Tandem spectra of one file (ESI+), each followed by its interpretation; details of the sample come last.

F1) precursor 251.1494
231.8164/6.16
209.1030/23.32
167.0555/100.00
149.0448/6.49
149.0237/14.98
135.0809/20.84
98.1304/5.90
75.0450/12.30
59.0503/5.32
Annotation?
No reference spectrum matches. No formula scored well. The spectrum may be mixed. Retention 3.0 min.

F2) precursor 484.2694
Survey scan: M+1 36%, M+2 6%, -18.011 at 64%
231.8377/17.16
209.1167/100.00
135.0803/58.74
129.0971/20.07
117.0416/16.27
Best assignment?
Best ion formula, uncertain: C28H38NO6+. This ion alone may not settle the call. Retention 3.0 min.

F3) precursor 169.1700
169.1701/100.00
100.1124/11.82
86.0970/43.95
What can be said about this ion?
Ion C10H21N2+, likely [M+H]+ of C10H20N2; structure open. Confidence 0.75. The spectrum may be mixed. Retention 3.0 min.
Chance of each structure for C10H20N2 [M+H]+: 4-Piperidinopiperidine, C1CCN(C2CCNCC2)CC1, p=0.10 | none of these, p=0.90
Assigned peaks: 86.0970 = C5H12N+ loss of C5H9N | 100.1124 = C6H14N+ loss of C4H7N | 169.1701 = C10H21N2+ precursor

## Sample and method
Organism or sample type: Homo sapiens
Instrument: Thermo Scientific Q Exactive Orbitrap
Study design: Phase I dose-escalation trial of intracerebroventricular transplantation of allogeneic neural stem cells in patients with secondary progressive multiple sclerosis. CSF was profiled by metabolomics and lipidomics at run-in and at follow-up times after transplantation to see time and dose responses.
Material: cerebrospinal fluid
Clinical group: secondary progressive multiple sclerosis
Treatment: intracerebroventricular transplantation of allogeneic neural stem cells
Time: run-in end (before transplantation)
Method: lipidomics positive mode
Title: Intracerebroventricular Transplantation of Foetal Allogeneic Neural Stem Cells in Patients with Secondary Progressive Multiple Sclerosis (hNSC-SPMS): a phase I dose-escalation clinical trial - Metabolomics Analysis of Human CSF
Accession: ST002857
